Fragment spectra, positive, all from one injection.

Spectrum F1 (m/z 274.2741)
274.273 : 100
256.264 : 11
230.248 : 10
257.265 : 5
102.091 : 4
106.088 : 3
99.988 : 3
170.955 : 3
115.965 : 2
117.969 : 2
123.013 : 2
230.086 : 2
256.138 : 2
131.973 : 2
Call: Tentative composition C16H36NO2+. tR 10.0 min.

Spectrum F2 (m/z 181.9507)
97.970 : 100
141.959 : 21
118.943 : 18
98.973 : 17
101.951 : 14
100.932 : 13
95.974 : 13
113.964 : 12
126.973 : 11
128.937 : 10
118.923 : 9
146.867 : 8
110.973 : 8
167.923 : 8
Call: Likely inorganic or metal-containing ion. tR 12.3 min.

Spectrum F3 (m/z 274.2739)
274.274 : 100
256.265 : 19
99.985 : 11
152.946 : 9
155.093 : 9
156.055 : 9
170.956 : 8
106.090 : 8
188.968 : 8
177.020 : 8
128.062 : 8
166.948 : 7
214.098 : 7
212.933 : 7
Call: Tentative composition C16H36NO2+. tR 13.9 min.

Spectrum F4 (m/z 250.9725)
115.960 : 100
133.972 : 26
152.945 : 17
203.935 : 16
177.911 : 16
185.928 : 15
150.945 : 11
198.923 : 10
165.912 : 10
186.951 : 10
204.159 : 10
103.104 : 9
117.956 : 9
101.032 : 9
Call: Formula candidates: C7H8ClN2O2S2+ (score 0.11, explains 64%). tR 16.5 min.

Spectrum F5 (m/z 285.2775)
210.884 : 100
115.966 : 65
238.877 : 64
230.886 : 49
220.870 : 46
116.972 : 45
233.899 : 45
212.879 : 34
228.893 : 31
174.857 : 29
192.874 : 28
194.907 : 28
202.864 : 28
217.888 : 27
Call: Likely inorganic or metal-containing ion. This scan alone may not settle the call. tR 15.4 min.

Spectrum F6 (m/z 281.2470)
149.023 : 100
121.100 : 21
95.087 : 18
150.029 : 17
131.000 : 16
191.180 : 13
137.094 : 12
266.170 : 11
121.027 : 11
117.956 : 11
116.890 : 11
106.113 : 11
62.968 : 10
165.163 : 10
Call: Small ions: 95.087 C7H11+. tR 14.7 min.

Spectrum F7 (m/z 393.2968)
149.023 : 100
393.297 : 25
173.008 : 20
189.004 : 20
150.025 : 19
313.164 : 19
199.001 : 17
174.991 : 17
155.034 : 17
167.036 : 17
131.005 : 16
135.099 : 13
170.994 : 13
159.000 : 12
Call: Tentative composition C22H42NaO4+. This spectrum alone may not be enough to confirm it. Some main peaks are unassigned, so the spectrum may be mixed. tR 19.1 min.

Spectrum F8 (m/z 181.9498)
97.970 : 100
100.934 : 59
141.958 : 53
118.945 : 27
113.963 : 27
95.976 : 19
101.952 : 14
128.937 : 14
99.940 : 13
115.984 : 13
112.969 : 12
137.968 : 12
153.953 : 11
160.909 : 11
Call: Likely inorganic or metal-containing ion. tR 8.4 min.

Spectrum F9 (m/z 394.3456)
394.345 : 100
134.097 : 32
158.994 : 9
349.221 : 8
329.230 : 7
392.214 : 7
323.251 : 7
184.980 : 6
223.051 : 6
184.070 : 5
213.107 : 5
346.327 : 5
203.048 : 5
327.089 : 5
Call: Tentative composition C28H44N+. This scan alone may not settle the call. tR 18.9 min.

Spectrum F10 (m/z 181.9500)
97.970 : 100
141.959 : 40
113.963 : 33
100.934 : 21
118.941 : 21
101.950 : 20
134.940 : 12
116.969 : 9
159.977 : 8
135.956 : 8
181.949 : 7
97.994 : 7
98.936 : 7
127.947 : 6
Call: Likely inorganic or metal-containing ion. This scan alone may not settle the call. tR 16.2 min.

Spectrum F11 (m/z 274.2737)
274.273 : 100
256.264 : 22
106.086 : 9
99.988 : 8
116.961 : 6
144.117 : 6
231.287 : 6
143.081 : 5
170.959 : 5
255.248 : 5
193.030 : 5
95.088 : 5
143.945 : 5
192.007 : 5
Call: Tentative composition C16H36NO2+. tR 18.0 min.

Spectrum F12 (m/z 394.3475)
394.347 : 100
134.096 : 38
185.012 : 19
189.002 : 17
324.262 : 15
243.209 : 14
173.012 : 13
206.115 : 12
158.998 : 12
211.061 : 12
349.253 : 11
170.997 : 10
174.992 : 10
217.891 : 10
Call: Tentative composition C28H44N+. This spectrum alone may not be enough to confirm it. Some main peaks are unassigned, so the spectrum may be mixed. tR 10.9 min.

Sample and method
Source: Homo sapiens
Acquired on: maXis
Study design: MS/MS data were collected from human stool samples in a time course study.
Run details: method: maXis instrument, MS/MS; material: stool
Project: Human Stool Study from Human Stool
